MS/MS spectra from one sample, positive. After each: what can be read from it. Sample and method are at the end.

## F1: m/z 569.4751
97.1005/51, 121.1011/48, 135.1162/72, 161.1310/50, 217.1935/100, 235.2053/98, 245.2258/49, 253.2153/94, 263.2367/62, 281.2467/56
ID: Tentative composition C34H65O6+. This ion alone may not settle the call. Confidence 0.53. tR 8.3 min.
Peak formulas, by exact mass: m/z 281.2467 C18H33O2+; m/z 263.2367 C18H31O+; m/z 253.2153 C16H29O2+; m/z 245.2258 C18H29+; m/z 235.2053 C16H27O+; m/z 135.1162 C10H15+; m/z 121.1011 C9H13+; m/z 97.1005 C7H13+

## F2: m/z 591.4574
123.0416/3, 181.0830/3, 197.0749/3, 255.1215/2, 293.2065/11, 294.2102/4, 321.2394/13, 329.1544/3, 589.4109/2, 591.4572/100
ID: Tentative composition C34H64NaO6+. This scan alone may not settle the call. tR 8.3 min.

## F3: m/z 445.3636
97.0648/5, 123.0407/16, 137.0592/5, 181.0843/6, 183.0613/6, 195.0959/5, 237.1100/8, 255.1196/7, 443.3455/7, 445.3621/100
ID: No annotation. tR 8.8 min.

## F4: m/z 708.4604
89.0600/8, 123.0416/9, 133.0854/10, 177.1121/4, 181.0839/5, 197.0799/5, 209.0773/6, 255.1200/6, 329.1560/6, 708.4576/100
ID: Small ions: 89.0600 C4H9O2+. tR 8.9 min.

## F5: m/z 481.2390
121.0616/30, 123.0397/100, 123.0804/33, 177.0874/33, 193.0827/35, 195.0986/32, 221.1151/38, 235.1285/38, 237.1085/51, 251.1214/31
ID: Unassigned. tR 9.0 min.

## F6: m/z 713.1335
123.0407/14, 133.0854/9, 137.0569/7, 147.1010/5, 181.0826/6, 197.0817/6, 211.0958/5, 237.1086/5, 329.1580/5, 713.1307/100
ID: Not annotated. tR 9.1 min.

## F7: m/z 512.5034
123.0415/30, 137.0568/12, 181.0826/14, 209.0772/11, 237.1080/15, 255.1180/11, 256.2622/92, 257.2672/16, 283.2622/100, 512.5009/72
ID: Tentative composition C32H66NO3+. Confidence 0.65. tR 9.1 min.
Peak formulas, by exact mass: m/z 512.5009 C32H66NO3+ (precursor); m/z 283.2622 C18H35O2+; m/z 256.2622 C16H34NO+

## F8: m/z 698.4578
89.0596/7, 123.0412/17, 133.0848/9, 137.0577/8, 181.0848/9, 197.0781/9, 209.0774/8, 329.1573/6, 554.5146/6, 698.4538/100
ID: Small ions: 89.0596 C4H9O2+. tR 9.1 min.

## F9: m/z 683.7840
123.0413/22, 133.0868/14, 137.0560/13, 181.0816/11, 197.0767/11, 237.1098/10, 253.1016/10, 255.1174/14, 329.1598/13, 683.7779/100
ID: Small ions: 133.0868 C6H13O3+. tR 9.2 min.

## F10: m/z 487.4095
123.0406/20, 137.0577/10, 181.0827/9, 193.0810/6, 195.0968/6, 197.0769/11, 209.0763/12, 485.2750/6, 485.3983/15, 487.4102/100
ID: No confident match or formula. tR 9.4 min.

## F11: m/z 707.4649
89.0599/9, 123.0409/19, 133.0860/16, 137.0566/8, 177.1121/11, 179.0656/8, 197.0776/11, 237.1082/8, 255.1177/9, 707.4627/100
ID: Small ions: 133.0860 C6H13O3+, 89.0599 C4H9O2+. tR 9.5 min.

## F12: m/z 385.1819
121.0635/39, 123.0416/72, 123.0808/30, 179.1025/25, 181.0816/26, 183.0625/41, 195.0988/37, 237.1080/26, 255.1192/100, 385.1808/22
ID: Tentative composition C17H30NaO8+. Confidence 0.60. tR 9.9 min.
Peak formulas, by exact mass: m/z 385.1808 C17H30NaO8+ (precursor); m/z 255.1192 C11H20NaO5+; m/z 195.0988 C9H16NaO3+; m/z 183.0625 C7H12NaO4+; m/z 123.0808 C8H11O+; m/z 123.0416 C5H8NaO2+

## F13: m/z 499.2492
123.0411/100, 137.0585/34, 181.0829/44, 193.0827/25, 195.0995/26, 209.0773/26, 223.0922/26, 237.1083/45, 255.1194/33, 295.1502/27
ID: Tentative composition C23H40NaO10+. This scan alone may not settle the call. Confidence 0.69. tR 10.1 min.
Peak formulas, by exact mass: m/z 295.1502 C14H24NaO5+; m/z 255.1194 C11H20NaO5+; m/z 209.0773 C9H14NaO4+; m/z 195.0995 C9H16NaO3+; m/z 193.0827 C9H14NaO3+; m/z 181.0829 C8H14NaO3+; m/z 123.0411 C5H8NaO2+

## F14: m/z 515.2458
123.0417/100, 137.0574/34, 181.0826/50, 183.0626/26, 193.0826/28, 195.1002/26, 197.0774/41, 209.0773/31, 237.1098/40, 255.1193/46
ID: Tentative composition C21H35N6O9+. This spectrum alone may not be enough to confirm it. Confidence 0.79. tR 10.4 min.
Peak formulas, by exact mass: m/z 237.1098 C9H13N6O2+; m/z 195.1002 C9H13N3O2+•

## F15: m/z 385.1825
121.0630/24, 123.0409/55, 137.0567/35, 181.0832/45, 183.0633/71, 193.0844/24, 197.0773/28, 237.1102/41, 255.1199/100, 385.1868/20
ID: Tentative composition C17H30NaO8+. Confidence 0.60. tR 10.4 min.
Peak formulas, by exact mass: m/z 385.1868 C17H30NaO8+ (precursor); m/z 255.1199 C11H20NaO5+; m/z 237.1102 C11H18NaO4+; m/z 197.0773 C8H14NaO4+; m/z 193.0844 C9H14NaO3+; m/z 183.0633 C7H12NaO4+; m/z 181.0832 C8H14NaO3+; m/z 137.0567 C6H10NaO2+; m/z 123.0409 C5H8NaO2+; m/z 121.0630 C6H10NaO+

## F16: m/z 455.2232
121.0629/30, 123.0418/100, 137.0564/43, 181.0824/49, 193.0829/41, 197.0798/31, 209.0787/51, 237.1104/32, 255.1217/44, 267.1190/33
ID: Ion C21H36NaO9+, likely [M+Na]+ of C21H36O9; structure open. Confidence 0.81. tR 10.6 min.
Peak formulas, by exact mass: m/z 267.1190 C12H20NaO5+; m/z 237.1104 C11H18NaO4+; m/z 209.0787 C9H14NaO4+; m/z 197.0798 C10H13O4+; m/z 193.0829 C9H14NaO3+; m/z 137.0564 C6H10NaO2+; m/z 123.0418 C5H8NaO2+; m/z 121.0629 C6H10NaO+

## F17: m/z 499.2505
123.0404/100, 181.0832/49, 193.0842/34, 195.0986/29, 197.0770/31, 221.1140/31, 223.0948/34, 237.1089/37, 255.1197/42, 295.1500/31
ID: Tentative composition C23H40NaO10+. This scan alone may not settle the call. Confidence 0.71. tR 10.7 min.
Peak formulas, by exact mass: m/z 295.1500 C14H24NaO5+; m/z 255.1197 C11H20NaO5+; m/z 237.1089 C11H18NaO4+; m/z 223.0948 C10H16NaO4+; m/z 221.1140 C11H18NaO3+; m/z 195.0986 C9H16NaO3+; m/z 193.0842 C9H14NaO3+; m/z 181.0832 C8H14NaO3+

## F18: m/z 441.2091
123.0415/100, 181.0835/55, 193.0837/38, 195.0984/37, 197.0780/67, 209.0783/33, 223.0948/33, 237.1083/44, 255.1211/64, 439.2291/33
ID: Tentative composition C20H34NaO9+. This scan alone may not settle the call. Confidence 0.69. tR 10.8 min.
Peak formulas, by exact mass: m/z 255.1211 C11H20NaO5+; m/z 223.0948 C10H16NaO4+; m/z 209.0783 C9H14NaO4+; m/z 197.0780 C8H14NaO4+; m/z 195.0984 C9H16NaO3+; m/z 193.0837 C9H14NaO3+; m/z 181.0835 C8H14NaO3+; m/z 123.0415 C5H8NaO2+

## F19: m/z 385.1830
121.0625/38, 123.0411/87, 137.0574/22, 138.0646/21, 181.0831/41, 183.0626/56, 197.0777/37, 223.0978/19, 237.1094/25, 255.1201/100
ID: Tentative composition C17H30NaO8+. Confidence 0.60. tR 10.9 min.
Peak formulas, by exact mass: m/z 255.1201 C11H20NaO5+; m/z 237.1094 C11H18NaO4+; m/z 197.0777 C8H14NaO4+; m/z 183.0626 C7H12NaO4+; m/z 181.0831 C8H14NaO3+; m/z 137.0574 C6H10NaO2+; m/z 123.0411 C5H8NaO2+; m/z 121.0625 C6H10NaO+

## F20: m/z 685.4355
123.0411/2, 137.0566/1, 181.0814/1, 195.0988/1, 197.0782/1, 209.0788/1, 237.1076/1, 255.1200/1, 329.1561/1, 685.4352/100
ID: Ion formula C42H63NaO4P+; adduct and structure open. This ion alone may not settle the call. tR 11.0 min.

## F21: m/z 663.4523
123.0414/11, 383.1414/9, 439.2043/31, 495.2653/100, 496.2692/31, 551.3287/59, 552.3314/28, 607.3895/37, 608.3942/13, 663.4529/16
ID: [M+H]+ of C42H63O4P, probably Tris(2,4-di-tert-butylphenyl)phosphate, CC(C)(C)c1ccc(OP(=O)(Oc2ccc(C(C)(C)C)cc2C(C)(C)C)Oc2ccc(C(C)(C)C)cc2C(C)(C)C)c(C(C)(C)C)c1. Likely class: Organic phosphoric acids and derivatives. Confidence 0.82. tR 11.0 min.
Peak formulas, by exact mass: m/z 663.4529 C42H64O4P+ (precursor); m/z 607.3895 C38H56O4P+; m/z 551.3287 C34H48O4P+; m/z 495.2653 C30H40O4P+; m/z 439.2043 C26H32O4P+; m/z 383.1414 C22H24O4P+
Structure candidates for C42H63O4P [M+H]+, most likely first: Tris(2,4-di-tert-butylphenyl)phosphate, CC(C)(C)c1ccc(OP(=O)(Oc2ccc(C(C)(C)C)cc2C(C)(C)C)Oc2ccc(C(C)(C)C)cc2C(C)(C)C)c(C(C)(C)C)c1: 82%; none of these: 18%

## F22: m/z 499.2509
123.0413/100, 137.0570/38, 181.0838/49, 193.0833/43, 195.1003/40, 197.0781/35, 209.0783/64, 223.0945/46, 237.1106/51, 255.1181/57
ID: Tentative composition C23H40NaO10+. This scan alone may not settle the call. Confidence 0.70. tR 11.2 min.
Peak formulas, by exact mass: m/z 255.1181 C20H15+; m/z 237.1106 C11H18NaO4+; m/z 223.0945 C10H16NaO4+; m/z 209.0783 C9H14NaO4+; m/z 197.0781 C8H14NaO4+; m/z 195.1003 C9H16NaO3+; m/z 193.0833 C9H14NaO3+; m/z 181.0838 C8H14NaO3+; m/z 137.0570 C6H10NaO2+; m/z 123.0413 C5H8NaO2+

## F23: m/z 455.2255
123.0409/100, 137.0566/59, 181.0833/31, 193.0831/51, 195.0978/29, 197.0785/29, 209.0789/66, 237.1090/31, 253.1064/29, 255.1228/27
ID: Ion C21H36NaO9+, likely [M+Na]+ of C21H36O9; structure open. Confidence 0.88. tR 11.3 min.
Peak formulas, by exact mass: m/z 255.1228 C13H19O5+; m/z 253.1064 C13H17O5+; m/z 237.1090 C11H18NaO4+; m/z 209.0789 C9H14NaO4+; m/z 197.0785 C8H14NaO4+; m/z 193.0831 C9H14NaO3+; m/z 181.0833 C8H14NaO3+; m/z 137.0566 C6H10NaO2+; m/z 123.0409 C5H8NaO2+

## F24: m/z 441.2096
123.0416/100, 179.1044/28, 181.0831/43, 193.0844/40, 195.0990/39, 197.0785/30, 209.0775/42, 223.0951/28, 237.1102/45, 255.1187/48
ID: Ion C20H34NaO9+, likely [M+Na]+ of C20H34O9; structure open. This scan alone may not settle the call. Confidence 0.81. tR 11.3 min.
Peak formulas, by exact mass: m/z 237.1102 C11H18NaO4+; m/z 223.0951 C10H16NaO4+; m/z 209.0775 C9H14NaO4+; m/z 197.0785 C8H14NaO4+; m/z 195.0990 C9H16NaO3+; m/z 193.0844 C9H14NaO3+; m/z 181.0831 C8H14NaO3+; m/z 179.1044 C9H16NaO2+; m/z 123.0416 C5H8NaO2+

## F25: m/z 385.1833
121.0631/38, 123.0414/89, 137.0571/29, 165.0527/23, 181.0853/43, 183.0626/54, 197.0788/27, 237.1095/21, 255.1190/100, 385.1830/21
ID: Tentative composition C17H30NaO8+. Confidence 0.60. tR 11.5 min.
Peak formulas, by exact mass: m/z 385.1830 C17H30NaO8+ (precursor); m/z 255.1190 C11H20NaO5+; m/z 237.1095 C11H18NaO4+; m/z 197.0788 C8H14NaO4+; m/z 183.0626 C7H12NaO4+; m/z 181.0853 C10H13O3+; m/z 165.0527 C7H10NaO3+; m/z 137.0571 C6H10NaO2+; m/z 123.0414 C5H8NaO2+; m/z 121.0631 C6H10NaO+

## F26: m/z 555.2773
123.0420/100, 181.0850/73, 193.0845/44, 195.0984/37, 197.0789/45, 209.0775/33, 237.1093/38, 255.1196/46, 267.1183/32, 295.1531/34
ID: Candidate ion formulas, none certain: C26H44NaO11+ 0.24. tR 11.6 min.

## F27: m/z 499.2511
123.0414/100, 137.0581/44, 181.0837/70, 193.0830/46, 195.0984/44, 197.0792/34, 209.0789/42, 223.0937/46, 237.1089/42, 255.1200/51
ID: Tentative composition C23H40NaO10+. This scan alone may not settle the call. Confidence 0.73. tR 11.7 min.
Peak formulas, by exact mass: m/z 255.1200 C11H20NaO5+; m/z 237.1089 C11H18NaO4+; m/z 223.0937 C10H16NaO4+; m/z 209.0789 C9H14NaO4+; m/z 197.0792 C8H14NaO4+; m/z 195.0984 C9H16NaO3+; m/z 193.0830 C9H14NaO3+; m/z 181.0837 C8H14NaO3+; m/z 137.0581 C6H10NaO2+; m/z 123.0414 C5H8NaO2+

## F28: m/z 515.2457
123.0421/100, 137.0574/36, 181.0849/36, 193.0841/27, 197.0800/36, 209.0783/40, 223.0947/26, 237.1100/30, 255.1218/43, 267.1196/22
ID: Tentative composition C21H35N6O9+. This spectrum alone may not be enough to confirm it. Confidence 0.78. tR 11.8 min.
Peak formulas, by exact mass: m/z 255.1218 C13H19O5+; m/z 237.1100 C9H13N6O2+; m/z 223.0947 C8H11N6O2+; m/z 209.0783 C7H9N6O2+; m/z 197.0800 C10H13O4+; m/z 193.0841 C7H9N6O+; m/z 181.0849 C8H11N3O2+•

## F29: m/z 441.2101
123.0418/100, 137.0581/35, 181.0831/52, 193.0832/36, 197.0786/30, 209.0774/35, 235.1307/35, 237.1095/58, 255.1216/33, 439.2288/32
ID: Tentative composition C20H34NaO9+. This scan alone may not settle the call. Confidence 0.78. tR 11.9 min.
Peak formulas, by exact mass: m/z 237.1095 C11H18NaO4+; m/z 235.1307 C12H20NaO3+; m/z 209.0774 C9H14NaO4+; m/z 197.0786 C8H14NaO4+; m/z 193.0832 C9H14NaO3+; m/z 181.0831 C8H14NaO3+; m/z 137.0581 C6H10NaO2+; m/z 123.0418 C5H8NaO2+

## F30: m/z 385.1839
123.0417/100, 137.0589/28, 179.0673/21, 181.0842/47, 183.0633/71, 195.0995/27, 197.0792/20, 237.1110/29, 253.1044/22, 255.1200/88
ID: Tentative composition C17H30NaO8+. Confidence 0.60. tR 12.0 min.
Peak formulas, by exact mass: m/z 255.1200 C11H20NaO5+; m/z 253.1044 C11H18NaO5+; m/z 237.1110 C11H18NaO4+; m/z 197.0792 C8H14NaO4+; m/z 195.0995 C9H16NaO3+; m/z 183.0633 C7H12NaO4+; m/z 181.0842 C8H14NaO3+; m/z 179.0673 C8H12NaO3+; m/z 137.0589 C8H9O2+; m/z 123.0417 C5H8NaO2+

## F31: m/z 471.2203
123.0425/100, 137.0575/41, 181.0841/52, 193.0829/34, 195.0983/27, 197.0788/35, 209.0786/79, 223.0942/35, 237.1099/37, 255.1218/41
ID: Candidate ion formulas, none certain: C21H36NaO10+ 0.22. tR 12.0 min.

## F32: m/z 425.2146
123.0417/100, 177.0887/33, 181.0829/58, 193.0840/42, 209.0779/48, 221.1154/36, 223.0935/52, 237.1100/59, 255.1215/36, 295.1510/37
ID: Ion C20H34NaO8+, likely [M+Na]+ of C20H34O8; structure open. This scan alone may not settle the call. Confidence 0.74. tR 12.1 min.
Peak formulas, by exact mass: m/z 295.1510 C14H24NaO5+; m/z 237.1100 C11H18NaO4+; m/z 223.0935 C10H16NaO4+; m/z 221.1154 C11H18NaO3+; m/z 209.0779 C9H14NaO4+; m/z 193.0840 C9H14NaO3+; m/z 181.0829 C8H14NaO3+; m/z 177.0887 C9H14NaO2+; m/z 123.0417 C5H8NaO2+

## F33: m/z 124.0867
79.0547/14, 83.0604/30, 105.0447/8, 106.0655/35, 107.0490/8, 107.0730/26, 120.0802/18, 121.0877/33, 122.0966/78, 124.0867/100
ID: Tentative composition C6H10N3+. May be an in-source fragment. tR 12.2 min.

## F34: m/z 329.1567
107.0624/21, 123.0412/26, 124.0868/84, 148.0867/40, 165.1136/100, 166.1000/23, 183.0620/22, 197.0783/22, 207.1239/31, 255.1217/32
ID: Small ions: 148.0867 C8H10N3+, 124.0868 C6H10N3+. Candidate ion formulas, none certain: C12H21N6O5+ 0.10. tR 12.2 min.

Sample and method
Species: Mus musculus
MS platform: maXis
Preparation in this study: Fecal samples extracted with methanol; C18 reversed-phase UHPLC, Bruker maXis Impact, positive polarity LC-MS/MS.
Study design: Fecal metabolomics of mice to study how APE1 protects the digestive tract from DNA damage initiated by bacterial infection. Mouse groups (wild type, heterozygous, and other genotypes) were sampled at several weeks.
Material: feces
Method: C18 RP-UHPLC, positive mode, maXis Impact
Extract: methanol
Title: SEED Mouse Fecal
